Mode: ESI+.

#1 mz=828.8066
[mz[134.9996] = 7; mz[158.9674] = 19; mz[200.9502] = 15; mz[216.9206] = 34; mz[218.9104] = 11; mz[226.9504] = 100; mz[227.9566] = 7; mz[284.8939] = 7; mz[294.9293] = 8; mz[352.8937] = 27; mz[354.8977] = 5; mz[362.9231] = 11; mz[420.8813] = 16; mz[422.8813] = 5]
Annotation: Reads as salt cluster ion (C11H11O22ClNa13+). This scan alone may not settle the call. Confidence 0.80. tR 9.7 min.

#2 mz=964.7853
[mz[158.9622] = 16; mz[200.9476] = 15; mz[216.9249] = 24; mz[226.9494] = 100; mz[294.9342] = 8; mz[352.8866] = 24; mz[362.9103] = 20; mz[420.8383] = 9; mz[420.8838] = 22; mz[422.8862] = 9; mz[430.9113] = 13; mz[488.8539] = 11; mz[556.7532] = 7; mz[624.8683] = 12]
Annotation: Reads as salt cluster ion (C13H13O26ClNa15+). This scan alone may not settle the call. Confidence 0.71. tR 9.7 min.

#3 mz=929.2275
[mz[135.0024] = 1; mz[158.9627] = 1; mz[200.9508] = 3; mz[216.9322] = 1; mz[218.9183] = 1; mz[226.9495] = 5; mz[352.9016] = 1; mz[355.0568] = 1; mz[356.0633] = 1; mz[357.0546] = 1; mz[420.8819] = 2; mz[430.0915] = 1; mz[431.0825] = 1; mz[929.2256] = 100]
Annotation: Likely siloxane background ion. This scan alone may not settle the call. Confidence 0.93. tR 9.7 min.

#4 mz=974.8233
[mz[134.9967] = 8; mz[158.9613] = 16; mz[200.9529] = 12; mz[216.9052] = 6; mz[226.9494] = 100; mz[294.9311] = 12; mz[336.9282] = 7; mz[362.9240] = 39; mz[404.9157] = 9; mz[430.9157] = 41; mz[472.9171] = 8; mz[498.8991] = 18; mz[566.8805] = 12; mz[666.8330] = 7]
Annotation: Tentative composition C63H108NO6+. This scan alone may not settle the call. Some main peaks are unassigned, so the spectrum may be mixed. tR 9.8 min.

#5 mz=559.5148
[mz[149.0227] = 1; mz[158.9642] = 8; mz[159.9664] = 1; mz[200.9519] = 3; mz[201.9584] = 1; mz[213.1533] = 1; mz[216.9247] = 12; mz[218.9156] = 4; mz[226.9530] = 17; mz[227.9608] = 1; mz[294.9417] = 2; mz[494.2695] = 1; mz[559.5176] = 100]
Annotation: Likely inorganic or metal-containing ion. Confidence 0.80. tR 9.8 min.

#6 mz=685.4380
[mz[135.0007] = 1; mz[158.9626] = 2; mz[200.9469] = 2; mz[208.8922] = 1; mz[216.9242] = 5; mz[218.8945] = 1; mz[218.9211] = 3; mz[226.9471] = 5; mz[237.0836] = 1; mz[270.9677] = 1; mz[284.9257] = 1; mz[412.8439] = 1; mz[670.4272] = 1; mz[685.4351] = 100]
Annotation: The ion is C42H63NaO4P+. This ion alone may not settle the call. tR 9.8 min.

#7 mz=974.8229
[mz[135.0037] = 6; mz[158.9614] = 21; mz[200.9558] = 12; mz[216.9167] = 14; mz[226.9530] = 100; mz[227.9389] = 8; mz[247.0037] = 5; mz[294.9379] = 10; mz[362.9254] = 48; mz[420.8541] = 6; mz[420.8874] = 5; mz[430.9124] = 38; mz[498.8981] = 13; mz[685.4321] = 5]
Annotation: Tentative composition C63H108NO6+. This scan alone may not settle the call. Some main peaks are unassigned, so the spectrum may be mixed. tR 9.8 min.

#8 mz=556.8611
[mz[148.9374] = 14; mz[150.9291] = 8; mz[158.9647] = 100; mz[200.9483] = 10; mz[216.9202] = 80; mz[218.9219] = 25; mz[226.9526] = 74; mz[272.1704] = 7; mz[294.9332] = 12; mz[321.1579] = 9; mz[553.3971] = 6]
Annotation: Likely inorganic or metal-containing ion. Confidence 0.80. tR 9.9 min.

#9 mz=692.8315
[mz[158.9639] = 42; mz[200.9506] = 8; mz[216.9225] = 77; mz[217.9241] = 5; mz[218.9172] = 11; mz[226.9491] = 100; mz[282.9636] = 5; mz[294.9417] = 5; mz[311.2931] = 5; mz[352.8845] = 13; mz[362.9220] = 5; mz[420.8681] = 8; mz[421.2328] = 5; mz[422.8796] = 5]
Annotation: Likely inorganic or metal-containing ion. Confidence 0.80. tR 9.9 min.

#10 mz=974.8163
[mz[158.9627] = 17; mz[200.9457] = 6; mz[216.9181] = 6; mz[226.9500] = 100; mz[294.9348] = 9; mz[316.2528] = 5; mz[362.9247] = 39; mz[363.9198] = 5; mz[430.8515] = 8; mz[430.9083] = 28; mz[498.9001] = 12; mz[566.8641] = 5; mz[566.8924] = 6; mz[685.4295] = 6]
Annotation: Tentative composition C63H108NO6+. This scan alone may not settle the call. Some main peaks are unassigned, so the spectrum may be mixed. tR 9.9 min.

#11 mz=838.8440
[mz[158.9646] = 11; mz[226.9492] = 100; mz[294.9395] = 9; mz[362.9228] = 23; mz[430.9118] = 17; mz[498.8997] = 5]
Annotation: Reads as salt cluster ion (C12H8O20F6Na11+). Confidence 0.89. tR 10.0 min.

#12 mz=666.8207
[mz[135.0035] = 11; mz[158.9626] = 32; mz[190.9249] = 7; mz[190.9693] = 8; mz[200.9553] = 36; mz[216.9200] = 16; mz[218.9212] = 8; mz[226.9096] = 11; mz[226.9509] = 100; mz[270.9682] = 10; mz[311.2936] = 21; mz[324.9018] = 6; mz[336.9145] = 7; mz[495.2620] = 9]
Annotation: Likely inorganic or metal-containing ion. Confidence 0.80. tR 10.0 min.

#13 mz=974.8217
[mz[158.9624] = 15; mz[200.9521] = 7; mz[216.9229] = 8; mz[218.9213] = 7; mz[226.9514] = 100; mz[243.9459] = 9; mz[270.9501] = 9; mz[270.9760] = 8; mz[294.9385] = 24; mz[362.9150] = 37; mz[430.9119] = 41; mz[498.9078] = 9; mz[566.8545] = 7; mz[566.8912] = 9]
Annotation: Tentative composition C63H108NO6+. This scan alone may not settle the call. Some main peaks are unassigned, so the spectrum may be mixed. tR 10.0 min.

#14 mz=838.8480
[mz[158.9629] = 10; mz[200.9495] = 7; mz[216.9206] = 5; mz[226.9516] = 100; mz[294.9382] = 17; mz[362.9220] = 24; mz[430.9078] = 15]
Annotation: Reads as salt cluster ion (C12H8O20F6Na11+). Confidence 0.89. tR 10.0 min.

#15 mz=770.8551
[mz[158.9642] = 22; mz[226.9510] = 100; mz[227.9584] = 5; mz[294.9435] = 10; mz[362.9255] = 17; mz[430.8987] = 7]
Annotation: Reads as salt cluster ion (C11H7O18F6Na10+). Confidence 0.90. tR 10.1 min.

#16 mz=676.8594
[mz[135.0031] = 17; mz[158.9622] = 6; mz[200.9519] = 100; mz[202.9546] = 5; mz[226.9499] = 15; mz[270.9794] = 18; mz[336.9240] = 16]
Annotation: Likely inorganic or metal-containing ion. Confidence 0.80. tR 10.1 min.

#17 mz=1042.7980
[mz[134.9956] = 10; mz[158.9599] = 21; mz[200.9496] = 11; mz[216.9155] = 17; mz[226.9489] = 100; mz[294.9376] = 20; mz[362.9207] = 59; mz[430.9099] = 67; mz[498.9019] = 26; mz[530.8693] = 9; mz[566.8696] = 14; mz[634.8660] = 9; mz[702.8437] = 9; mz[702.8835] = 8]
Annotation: Reads as salt cluster ion (C12H19O31P2Na14+). Confidence 0.92. tR 10.1 min.

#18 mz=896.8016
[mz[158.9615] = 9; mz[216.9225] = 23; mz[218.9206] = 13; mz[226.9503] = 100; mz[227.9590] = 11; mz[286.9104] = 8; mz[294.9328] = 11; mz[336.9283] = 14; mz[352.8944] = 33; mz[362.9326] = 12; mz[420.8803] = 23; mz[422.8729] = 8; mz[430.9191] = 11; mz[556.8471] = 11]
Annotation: Reads as salt cluster ion (C12H12O24ClNa14+). Confidence 0.59. tR 10.1 min.

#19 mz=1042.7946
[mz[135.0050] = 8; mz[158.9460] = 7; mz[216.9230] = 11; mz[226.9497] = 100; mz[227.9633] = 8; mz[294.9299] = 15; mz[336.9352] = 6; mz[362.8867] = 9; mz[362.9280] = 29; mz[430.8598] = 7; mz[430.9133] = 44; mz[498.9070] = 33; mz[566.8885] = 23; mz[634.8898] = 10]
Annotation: Reads as salt cluster ion (C15H13O28F3Na15+). This scan alone may not settle the call. Confidence 0.69. tR 10.2 min.

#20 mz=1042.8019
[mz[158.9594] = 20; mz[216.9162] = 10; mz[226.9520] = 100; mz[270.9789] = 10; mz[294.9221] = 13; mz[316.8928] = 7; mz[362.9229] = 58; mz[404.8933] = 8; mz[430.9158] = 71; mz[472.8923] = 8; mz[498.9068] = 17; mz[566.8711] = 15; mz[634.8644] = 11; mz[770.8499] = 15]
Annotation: Reads as salt cluster ion (C15H13O28F3Na15+). This scan alone may not settle the call. Confidence 0.69. tR 10.2 min.

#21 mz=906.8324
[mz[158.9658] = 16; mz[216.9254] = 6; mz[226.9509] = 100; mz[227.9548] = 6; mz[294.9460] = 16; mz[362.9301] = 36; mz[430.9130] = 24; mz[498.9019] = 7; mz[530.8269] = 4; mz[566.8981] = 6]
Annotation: Reads as salt cluster ion (C13H13O26Na14+). This scan alone may not settle the call. Confidence 0.87. tR 10.2 min.

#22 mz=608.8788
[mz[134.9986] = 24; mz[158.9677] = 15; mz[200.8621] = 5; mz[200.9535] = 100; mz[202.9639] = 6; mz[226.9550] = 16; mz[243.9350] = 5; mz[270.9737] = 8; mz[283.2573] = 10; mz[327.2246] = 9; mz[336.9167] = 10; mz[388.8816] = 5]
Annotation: Likely inorganic or metal-containing ion. Confidence 0.80. tR 10.2 min.

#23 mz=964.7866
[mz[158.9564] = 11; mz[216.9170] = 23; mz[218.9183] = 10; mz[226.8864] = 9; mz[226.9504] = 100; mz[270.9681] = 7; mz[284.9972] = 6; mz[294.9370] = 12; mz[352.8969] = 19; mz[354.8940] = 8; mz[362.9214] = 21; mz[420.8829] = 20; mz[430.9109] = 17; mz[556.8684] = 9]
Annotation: Reads as salt cluster ion (C13H13O26ClNa15+). This scan alone may not settle the call. Confidence 0.71. tR 10.4 min.

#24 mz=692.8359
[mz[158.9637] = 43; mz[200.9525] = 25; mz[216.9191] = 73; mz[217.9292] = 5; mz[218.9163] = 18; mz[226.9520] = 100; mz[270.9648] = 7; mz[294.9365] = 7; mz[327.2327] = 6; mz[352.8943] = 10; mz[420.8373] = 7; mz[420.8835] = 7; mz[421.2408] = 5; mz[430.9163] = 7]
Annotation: Likely inorganic or metal-containing ion. Confidence 0.80. tR 10.4 min.

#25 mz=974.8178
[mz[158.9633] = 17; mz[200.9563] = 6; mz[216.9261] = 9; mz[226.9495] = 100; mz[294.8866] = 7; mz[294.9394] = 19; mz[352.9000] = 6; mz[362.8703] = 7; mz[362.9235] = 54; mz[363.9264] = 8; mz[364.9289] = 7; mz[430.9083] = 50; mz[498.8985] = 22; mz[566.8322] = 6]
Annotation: Reads as salt cluster ion (C14H14O28Na15+). Confidence 0.65. tR 10.4 min.

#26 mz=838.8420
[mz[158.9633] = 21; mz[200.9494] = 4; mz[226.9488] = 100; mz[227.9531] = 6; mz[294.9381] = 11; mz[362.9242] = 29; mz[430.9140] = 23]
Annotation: Reads as salt cluster ion (C12H8O20F6Na11+). Confidence 0.89. tR 10.5 min.

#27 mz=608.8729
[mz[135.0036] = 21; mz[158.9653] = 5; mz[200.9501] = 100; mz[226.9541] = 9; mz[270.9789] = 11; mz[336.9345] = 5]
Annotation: Likely inorganic or metal-containing ion. Confidence 0.80. tR 10.5 min.

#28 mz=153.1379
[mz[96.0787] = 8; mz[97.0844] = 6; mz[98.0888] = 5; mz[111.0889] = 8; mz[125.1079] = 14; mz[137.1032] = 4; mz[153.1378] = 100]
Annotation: Neutral losses: C2H4 to 125.1079. The ion is C9H17N2+. This scan alone may not settle the call. tR 10.5 min.

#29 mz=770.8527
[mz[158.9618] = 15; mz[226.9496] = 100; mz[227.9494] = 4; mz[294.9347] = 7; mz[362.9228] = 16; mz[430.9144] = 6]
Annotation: Reads as salt cluster ion (C11H7O18F6Na10+). This scan alone may not settle the call. Confidence 0.88. tR 10.6 min.

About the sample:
Source given for the study: animalia
Instrument: maXis
Preparation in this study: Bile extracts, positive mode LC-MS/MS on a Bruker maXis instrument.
Method: positive mode LC-MS/MS, maXis
Material: bile
Project: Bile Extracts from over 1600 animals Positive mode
Tags: Bile Acids, Animals, Bile Salts
Repository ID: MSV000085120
